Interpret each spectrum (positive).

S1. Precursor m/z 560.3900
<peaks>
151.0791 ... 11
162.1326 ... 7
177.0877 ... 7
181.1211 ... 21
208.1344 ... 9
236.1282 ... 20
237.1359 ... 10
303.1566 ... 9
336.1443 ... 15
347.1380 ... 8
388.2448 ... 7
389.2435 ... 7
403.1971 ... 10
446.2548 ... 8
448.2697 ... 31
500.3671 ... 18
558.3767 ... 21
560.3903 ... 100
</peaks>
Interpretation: Tentative composition C31H55NNaO6+. This scan alone may not settle the call. tR 10.3 min.

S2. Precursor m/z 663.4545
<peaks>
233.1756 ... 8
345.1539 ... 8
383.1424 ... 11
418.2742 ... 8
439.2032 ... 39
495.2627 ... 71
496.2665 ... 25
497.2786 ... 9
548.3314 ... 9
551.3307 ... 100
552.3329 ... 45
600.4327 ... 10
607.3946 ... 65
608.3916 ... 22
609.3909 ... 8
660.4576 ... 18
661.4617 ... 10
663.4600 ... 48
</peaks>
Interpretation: Ion formula C42H64O4P+; adduct and structure open. This scan alone may not settle the call. tR 10.4 min.

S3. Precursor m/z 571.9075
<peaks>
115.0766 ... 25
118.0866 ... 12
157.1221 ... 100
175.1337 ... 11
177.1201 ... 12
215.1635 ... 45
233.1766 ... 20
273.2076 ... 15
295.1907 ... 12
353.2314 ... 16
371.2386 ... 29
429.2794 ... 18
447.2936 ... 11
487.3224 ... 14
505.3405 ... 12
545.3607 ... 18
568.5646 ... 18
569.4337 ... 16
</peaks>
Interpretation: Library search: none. Formula: undetermined. Small ions: 157.1221 C9H17O2+, 118.0866 C5H12NO2+. tR 10.4 min.

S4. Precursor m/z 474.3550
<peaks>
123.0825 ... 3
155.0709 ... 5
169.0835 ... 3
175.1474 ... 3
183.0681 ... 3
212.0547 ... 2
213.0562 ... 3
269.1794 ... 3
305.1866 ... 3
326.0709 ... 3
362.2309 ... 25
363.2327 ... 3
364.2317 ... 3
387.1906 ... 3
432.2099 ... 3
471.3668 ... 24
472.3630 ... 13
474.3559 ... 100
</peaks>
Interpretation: Tentative composition C29H48NO4+. This scan alone may not settle the call. tR 10.5 min.

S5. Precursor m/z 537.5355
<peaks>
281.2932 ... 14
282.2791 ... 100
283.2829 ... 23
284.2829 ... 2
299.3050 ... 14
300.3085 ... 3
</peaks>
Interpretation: Tentatively N-[2-(hexadecanoylamino)ethyl]hexadecanamide, CCCCCCCCCCCCCCCC(=O)NCCNC(=O)CCCCCCCCCCCCCCC or a related isomer (C34H68N2O2, [M+H]+). tR 10.5 min.
Annotated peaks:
282.2791 = C18H36NO+
299.3050 = C18H39N2O+
Structure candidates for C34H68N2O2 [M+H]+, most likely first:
68% N-[2-(hexadecanoylamino)ethyl]hexadecanamide, CCCCCCCCCCCCCCCC(=O)NCCNC(=O)CCCCCCCCCCCCCCC
32% other

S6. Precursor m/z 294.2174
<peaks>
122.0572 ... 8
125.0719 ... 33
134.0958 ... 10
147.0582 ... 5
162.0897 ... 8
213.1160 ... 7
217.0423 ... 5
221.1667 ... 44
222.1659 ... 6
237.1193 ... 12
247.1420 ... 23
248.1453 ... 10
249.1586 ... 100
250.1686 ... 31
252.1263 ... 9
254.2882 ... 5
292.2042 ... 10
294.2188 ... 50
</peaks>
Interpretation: Tentative composition C16H28N3O2+. This scan alone may not settle the call. tR 10.5 min.

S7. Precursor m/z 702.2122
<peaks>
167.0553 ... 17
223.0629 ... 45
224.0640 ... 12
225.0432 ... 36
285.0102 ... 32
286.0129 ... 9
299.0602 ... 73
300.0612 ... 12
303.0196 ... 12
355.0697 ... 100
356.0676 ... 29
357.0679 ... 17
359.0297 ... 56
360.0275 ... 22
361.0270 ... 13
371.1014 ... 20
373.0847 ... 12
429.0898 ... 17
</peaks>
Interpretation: Likely siloxane background ion. tR 10.6 min.

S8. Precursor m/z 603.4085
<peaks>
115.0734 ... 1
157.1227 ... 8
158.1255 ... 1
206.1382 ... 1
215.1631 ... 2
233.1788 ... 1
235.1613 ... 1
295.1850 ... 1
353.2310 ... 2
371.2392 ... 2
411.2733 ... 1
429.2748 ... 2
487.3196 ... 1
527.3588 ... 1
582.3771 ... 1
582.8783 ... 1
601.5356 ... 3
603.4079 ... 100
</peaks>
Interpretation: Tentative composition C30H60NaO10+. This scan alone may not settle the call. tR 10.7 min.

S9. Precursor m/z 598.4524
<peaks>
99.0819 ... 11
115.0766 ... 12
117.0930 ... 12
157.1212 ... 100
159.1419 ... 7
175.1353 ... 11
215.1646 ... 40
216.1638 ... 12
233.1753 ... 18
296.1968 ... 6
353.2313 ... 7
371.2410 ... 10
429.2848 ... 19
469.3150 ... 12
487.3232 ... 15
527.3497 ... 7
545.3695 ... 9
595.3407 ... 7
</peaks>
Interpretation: Likely formula C30H60O10 ([M+NH4]+, ion C30H64NO10+). Another ion of the same compound would help confirm this. tR 10.7 min.
Annotated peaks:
157.1212 = C9H17O2+
175.1353 = C12H17N+•
215.1646 = C12H23O3+
233.1753 = C12H25O4+

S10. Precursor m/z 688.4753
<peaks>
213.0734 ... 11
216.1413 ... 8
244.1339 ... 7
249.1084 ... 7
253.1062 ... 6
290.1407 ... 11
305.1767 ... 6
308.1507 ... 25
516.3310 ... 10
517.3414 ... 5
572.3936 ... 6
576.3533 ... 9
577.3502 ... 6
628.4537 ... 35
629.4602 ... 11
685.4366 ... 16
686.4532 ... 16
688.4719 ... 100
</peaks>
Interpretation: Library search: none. Formula: undetermined. Precursor loses C2H4O2 to 628.4537. tR 10.8 min.

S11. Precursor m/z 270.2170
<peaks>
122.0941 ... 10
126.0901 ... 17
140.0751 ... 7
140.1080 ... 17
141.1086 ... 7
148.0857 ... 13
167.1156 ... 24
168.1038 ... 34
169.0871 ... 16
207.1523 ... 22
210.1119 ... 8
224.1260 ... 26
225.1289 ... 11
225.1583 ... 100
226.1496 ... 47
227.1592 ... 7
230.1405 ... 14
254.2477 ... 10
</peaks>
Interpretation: Tentative composition C14H28N3O2+. Much of the strong signal is not assigned to this ion. tR 10.9 min.

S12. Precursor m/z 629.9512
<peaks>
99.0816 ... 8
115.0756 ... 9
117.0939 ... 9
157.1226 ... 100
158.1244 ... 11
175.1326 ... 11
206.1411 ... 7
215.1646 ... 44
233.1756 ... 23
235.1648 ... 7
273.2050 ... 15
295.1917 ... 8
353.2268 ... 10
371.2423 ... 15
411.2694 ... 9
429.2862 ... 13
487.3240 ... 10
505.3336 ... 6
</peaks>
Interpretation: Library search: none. Formula: undetermined. Small ions: 157.1226 C9H17O2+, 115.0756 C6H11O2+. tR 11.0 min.

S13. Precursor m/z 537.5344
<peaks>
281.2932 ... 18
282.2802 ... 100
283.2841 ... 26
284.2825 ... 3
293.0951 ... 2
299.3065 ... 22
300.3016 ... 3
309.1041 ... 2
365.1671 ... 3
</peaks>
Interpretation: Ion formula C34H69N2O2+; adduct and structure open. tR 11.1 min.

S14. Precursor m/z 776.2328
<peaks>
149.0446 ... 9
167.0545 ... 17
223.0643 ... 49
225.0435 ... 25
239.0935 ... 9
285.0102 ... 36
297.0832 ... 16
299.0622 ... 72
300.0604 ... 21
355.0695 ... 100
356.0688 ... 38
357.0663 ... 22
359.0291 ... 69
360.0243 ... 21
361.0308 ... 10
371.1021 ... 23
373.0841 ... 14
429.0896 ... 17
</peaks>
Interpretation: Likely siloxane background ion. tR 11.1 min.

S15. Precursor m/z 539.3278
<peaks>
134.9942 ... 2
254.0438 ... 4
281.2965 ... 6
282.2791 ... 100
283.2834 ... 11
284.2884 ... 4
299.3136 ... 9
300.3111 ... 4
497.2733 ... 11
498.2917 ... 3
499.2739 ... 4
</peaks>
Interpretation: Tentative composition C31H49NaO4P+. Another ion of the same compound would help confirm this. Much of the strong signal is not assigned to this ion. tR 11.1 min.

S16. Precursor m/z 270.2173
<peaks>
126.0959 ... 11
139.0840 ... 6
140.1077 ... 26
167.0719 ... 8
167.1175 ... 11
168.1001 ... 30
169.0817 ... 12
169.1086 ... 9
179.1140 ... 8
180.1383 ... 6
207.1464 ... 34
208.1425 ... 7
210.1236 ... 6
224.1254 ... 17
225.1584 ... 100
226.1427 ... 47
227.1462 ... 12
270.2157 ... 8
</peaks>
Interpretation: Tentative composition C14H28N3O2+. This scan alone may not settle the call. Much of the strong signal is not assigned to this ion. tR 11.4 min.

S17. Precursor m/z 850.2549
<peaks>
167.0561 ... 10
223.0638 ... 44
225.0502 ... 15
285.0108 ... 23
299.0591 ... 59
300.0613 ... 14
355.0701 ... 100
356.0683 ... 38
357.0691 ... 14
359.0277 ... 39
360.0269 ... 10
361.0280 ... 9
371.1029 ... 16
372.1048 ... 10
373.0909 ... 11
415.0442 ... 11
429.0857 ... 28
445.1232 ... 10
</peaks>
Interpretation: Likely siloxane background ion. tR 11.6 min.

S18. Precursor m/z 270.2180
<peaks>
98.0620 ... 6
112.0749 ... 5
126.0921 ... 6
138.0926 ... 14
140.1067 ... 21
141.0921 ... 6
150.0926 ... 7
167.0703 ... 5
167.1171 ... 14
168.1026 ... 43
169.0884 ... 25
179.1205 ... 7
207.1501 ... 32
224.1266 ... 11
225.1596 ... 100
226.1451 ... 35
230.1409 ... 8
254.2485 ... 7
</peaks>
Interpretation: Ion formula C14H28N3O2+; adduct and structure open. This scan alone may not settle the call. tR 12.0 min.
Annotated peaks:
112.0749 = C6H10NO+
126.0921 = C7H12NO+
140.1067 = C8H14NO+
167.1171 = C9H15N2O+
168.1026 = C9H14NO2+
225.1596 = C12H21N2O2+

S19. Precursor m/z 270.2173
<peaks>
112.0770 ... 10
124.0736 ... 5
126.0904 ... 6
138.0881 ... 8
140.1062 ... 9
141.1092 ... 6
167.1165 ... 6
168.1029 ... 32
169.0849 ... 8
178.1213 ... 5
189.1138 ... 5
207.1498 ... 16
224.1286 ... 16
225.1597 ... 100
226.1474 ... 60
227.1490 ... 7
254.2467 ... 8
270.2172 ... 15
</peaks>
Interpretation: Tentative composition C14H28N3O2+. This scan alone may not settle the call. tR 12.5 min.

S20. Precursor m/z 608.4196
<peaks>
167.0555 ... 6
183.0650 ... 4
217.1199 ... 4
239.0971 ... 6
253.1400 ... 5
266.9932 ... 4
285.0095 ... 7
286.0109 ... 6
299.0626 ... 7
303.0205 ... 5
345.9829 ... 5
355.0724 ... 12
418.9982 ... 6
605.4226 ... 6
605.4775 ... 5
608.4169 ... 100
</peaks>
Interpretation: Likely siloxane background ion. This scan alone may not settle the call. tR 12.6 min.

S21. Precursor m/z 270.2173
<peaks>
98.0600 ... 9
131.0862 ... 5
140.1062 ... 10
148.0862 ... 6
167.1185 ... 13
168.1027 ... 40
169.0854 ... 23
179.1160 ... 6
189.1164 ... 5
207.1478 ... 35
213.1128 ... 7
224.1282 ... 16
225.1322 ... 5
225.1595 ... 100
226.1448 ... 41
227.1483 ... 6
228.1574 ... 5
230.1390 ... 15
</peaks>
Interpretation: Likely formula C14H27N3O2 ([M+H]+, ion C14H28N3O2+). This scan alone may not settle the call. tR 13.0 min.
Annotated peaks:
98.0600 = C5H8NO+
131.0862 = C10H11+
140.1062 = C8H14NO+
148.0862 = C8H10N3+
167.1185 = C9H15N2O+
168.1027 = C9H14NO2+
225.1595 = C12H21N2O2+

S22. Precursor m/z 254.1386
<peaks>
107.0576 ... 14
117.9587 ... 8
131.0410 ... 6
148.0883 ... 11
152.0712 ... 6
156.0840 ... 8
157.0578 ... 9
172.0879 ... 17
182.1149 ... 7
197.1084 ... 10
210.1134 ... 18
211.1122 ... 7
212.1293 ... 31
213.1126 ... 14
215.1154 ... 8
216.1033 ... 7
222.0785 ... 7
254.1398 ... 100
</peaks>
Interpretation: Ion formula C14H16N5+; adduct and structure open. This scan alone may not settle the call. tR 13.0 min.

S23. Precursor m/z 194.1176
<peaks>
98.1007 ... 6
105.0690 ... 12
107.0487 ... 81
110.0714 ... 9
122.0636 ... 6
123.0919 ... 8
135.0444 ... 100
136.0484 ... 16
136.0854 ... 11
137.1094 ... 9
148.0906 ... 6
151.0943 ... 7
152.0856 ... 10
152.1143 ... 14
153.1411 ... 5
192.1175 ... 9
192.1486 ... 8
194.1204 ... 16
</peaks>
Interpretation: Ion formula C11H16NO2+; adduct and structure open. This scan alone may not settle the call. tR 13.1 min.
Annotated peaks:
105.0690 = C8H9+
107.0487 = C7H7O+
135.0444 = C8H7O2+
Structure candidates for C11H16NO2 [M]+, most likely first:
24% (4-carboxyphenyl)methyl-trimethylazanium, C[N+](C)(C)Cc1ccc(C(=O)O)cc1
76% other

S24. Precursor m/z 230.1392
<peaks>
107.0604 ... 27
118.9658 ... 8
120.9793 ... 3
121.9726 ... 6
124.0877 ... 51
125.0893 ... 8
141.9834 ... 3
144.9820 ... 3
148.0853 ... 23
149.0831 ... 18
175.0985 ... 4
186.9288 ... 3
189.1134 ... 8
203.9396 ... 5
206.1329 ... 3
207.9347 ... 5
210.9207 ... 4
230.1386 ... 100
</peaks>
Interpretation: Tentative composition C12H16N5+. Another ion of the same compound would help confirm this. tR 13.2 min.
Annotated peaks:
107.0604 = C6H7N2+
124.0877 = C6H10N3+
175.0985 = C9H11N4+
189.1134 = C10H13N4+
230.1386 = precursor

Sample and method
Source: Staphylococcus aureus
MS platform: maXis
This injection: extract: methanol-water (4:1); material: culture XAD16 extract; strain: JE2; medium: BHI with XAD16; treatment: monoculture; setting: anaerobic; method: C18 reversed phase, maXis Q-TOF, ESI positive
Dataset: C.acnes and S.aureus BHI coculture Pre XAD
